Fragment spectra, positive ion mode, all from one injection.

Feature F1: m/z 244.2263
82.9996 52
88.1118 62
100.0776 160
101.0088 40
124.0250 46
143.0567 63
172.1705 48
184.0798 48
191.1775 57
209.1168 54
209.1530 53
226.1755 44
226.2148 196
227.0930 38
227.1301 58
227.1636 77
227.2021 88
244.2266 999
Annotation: Tentative composition C14H30NO2+. Retention 40 s.

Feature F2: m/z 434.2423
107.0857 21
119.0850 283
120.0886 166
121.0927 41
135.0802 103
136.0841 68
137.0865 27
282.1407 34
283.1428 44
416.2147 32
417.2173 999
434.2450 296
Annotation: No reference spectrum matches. Formula candidates: C26H32N3O3+ (83% of fragment height). The first would be C26H31N3O3 as [M+H]+. Assuming C26H32N3O3+: peaks explained: 417.2173 C26H29N2O3+, 283.1428 C17H19N2O2+, 135.0802 C9H11O+, 119.0850 C9H11+. Neutral losses: NH3 to 417.2173. Retention 41 s.

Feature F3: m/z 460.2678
107.0860 12
119.0862 336 C9H11+
135.0804 90 C9H11O+
281.1381 60 C15H21O5+ (loss of C11H17NO)
295.1183 12
415.2119 531 C24H31O6+ (loss of C2H7N)
443.2075 15
460.2691 999 precursor
Annotation: Tentative composition C26H38NO6+. Confidence 0.59. Retention 41 s.

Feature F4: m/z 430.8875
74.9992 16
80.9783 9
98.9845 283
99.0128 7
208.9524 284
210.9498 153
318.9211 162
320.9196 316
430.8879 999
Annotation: Likely inorganic or metal-containing ion. Confidence 0.80. Retention 45 s.

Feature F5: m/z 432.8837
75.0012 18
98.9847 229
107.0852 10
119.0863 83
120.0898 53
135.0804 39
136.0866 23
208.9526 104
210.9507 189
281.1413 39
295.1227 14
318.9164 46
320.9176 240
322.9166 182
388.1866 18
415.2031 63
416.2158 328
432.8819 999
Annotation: Likely inorganic or metal-containing ion. Confidence 0.80. Retention 46 s.

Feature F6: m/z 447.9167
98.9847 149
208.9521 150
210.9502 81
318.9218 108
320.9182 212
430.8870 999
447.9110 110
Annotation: Likely inorganic or metal-containing ion. Confidence 0.80. Retention 46 s.

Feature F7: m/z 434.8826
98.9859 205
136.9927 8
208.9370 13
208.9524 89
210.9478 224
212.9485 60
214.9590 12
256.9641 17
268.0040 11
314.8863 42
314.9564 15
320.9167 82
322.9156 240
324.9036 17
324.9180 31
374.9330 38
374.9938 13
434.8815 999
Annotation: Likely inorganic or metal-containing ion. Confidence 0.80. Retention 48 s.

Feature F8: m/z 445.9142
98.9846 135
208.9520 242 C3H8Cl2O4P+
318.9221 288
428.8897 999 C9H16Cl6O4P+ (loss of NH3)
445.9162 96 precursor
Annotation: [M+NH4]+ of C9H15Cl6O4P, probably Tris(1,3-dichloro-2-propyl) phosphate, O=P(OC(CCl)CCl)(OC(CCl)CCl)OC(CCl)CCl. Confidence 0.74. Retention 49 s.
Chance of each structure for C9H15Cl6O4P [M+NH4]+: 0.74 Tris(1,3-dichloro-2-propyl) phosphate, O=P(OC(CCl)CCl)(OC(CCl)CCl)OC(CCl)CCl | 0.07 tris(2,3-dichloropropyl) phosphate, O=P(OCC(Cl)CCl)(OCC(Cl)CCl)OCC(Cl)CCl | 0.19 other

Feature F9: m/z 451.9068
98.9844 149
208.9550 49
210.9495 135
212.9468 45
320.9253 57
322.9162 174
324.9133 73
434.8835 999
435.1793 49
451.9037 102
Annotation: Likely inorganic or metal-containing ion. Confidence 0.80. Retention 51 s.

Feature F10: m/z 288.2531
69.0715 24
88.0760 37 C4H10NO+
88.1120 24 C5H14N+
95.0857 31 C7H11+ (loss of C9H23NO3)
106.0868 65 C4H12NO2+ (loss of C12H22O)
116.0702 41 C5H10NO2+ (loss of C11H24O)
133.1001 40 C10H13+ (loss of C6H21NO3)
135.1161 28 C10H15+ (loss of C6H19NO3)
161.1300 26
217.1940 133 C16H25+ (loss of H9NO3)
227.2017 54
235.2036 130
253.1799 36
253.2148 238 C16H29O2+ (loss of H2O + NH3)
271.1474 30
271.2246 252
271.2588 32
288.2525 999 precursor
Annotation: Ion formula C16H34NO3+; adduct and structure open. This scan alone may not settle the call. Confidence 0.98. Retention 53 s.

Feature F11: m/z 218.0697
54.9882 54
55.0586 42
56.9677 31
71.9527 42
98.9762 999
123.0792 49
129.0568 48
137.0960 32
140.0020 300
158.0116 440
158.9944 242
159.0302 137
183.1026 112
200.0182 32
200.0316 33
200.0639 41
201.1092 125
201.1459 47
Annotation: Likely calcium adduct ion: CaC7H16NO4+. Confidence 0.62. Retention 55 s.

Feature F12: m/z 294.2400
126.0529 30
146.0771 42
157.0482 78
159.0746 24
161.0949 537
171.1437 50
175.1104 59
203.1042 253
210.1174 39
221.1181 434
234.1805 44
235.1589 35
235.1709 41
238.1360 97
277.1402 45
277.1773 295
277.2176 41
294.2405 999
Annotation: Ion formula C16H33NNaO2+; adduct and structure open. This ion alone may not settle the call. Retention 56 s.

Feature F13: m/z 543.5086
210.9465 21
272.2567 999 C16H34NO2+
526.8865 71
543.5116 501 precursor
Annotation: Tentative composition C32H67N2O4+. Confidence 0.67. Retention 57 s.

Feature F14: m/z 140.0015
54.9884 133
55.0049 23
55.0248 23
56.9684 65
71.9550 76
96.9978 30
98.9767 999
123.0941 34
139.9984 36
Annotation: Likely inorganic or metal-containing ion. Confidence 0.80. Retention 58 s.

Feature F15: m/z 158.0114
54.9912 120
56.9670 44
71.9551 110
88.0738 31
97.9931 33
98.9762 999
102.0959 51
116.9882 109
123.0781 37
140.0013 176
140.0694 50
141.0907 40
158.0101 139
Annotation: Likely inorganic or metal-containing ion. Confidence 0.80. Retention 58 s.

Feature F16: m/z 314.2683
88.1129 61
91.0554 99
92.0578 55
121.1016 78 C9H13+ (loss of C9H23NO3)
135.1184 53
149.0229 102
149.0957 55 C10H13O+ (loss of C8H23NO2)
150.0267 65
206.0887 52
219.2109 64 C16H27+ (loss of C2H9NO3)
233.2267 52 C17H29+ (loss of CH7NO3)
243.2099 132 C18H27+ (loss of H9NO3)
261.2195 266
279.1561 56
279.2310 999 C18H31O2+ (loss of H2O + NH3)
297.2069 66
297.2407 607 C18H33O3+ (loss of NH3)
314.2705 419 precursor
Annotation: Ion C18H36NO3+, likely [M+NH4]+ of C18H32O3; structure open. Confidence 0.84. Retention 64 s.

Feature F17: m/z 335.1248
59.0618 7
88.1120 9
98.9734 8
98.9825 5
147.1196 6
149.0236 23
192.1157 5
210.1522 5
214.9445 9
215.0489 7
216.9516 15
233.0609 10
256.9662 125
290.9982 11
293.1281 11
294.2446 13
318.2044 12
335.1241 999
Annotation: Ion formula C19H20NaO4+; adduct and structure open. This ion alone may not settle the call. Retention 65 s.

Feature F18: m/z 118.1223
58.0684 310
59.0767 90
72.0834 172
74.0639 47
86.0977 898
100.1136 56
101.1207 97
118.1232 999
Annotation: Tentative composition C6H16NO+. The call may need more than this one scan. Retention 68 s.

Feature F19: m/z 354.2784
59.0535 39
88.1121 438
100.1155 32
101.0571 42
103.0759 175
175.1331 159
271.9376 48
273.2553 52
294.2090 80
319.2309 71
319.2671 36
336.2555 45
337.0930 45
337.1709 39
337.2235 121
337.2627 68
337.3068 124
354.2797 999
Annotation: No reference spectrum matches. No confident formula. Fragments with one fitting formula: 103.0759 C5H11O2+, 88.1121 C5H14N+. Retention 69 s.

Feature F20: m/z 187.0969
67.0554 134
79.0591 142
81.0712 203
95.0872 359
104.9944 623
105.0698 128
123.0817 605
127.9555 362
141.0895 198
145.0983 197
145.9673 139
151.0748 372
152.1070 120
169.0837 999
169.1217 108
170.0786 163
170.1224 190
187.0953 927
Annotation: Tentative composition C9H15O4+. Retention 72 s.

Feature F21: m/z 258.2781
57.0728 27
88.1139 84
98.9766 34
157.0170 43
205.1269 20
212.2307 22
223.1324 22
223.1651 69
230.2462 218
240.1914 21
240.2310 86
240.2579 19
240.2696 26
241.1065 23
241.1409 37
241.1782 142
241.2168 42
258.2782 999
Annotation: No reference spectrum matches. No confident formula. Neutral losses: C2H4 to 230.2462. Retention 72 s.

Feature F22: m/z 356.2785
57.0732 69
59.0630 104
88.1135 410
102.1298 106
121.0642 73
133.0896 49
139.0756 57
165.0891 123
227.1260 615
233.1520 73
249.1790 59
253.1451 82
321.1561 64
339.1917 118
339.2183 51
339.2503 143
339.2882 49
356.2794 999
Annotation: Ion formula C20H38NO4+; adduct and structure open. Retention 76 s.

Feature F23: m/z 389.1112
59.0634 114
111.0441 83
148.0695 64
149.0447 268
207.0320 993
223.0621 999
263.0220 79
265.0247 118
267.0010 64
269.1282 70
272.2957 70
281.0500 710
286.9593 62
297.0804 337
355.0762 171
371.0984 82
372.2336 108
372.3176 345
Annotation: Likely siloxane background ion. Confidence 0.95. Retention 77 s.

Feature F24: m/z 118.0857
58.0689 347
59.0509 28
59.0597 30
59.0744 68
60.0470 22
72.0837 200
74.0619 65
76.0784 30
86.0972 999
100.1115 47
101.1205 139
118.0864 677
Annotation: Ion formula C5H12NO2+; adduct and structure open. Retention 86 s.

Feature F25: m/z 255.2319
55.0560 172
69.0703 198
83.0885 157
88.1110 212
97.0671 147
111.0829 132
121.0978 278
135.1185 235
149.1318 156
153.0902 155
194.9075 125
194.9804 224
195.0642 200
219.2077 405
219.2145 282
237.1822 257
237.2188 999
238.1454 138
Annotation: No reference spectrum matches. No confident formula. Fragments with one fitting formula: 69.0703 C5H9+. Retention 86 s.

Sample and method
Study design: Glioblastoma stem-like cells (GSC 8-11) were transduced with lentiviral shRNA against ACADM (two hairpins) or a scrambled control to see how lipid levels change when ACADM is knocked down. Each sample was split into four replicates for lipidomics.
Sample: material: standard lipid mix; run type: standard
Dataset: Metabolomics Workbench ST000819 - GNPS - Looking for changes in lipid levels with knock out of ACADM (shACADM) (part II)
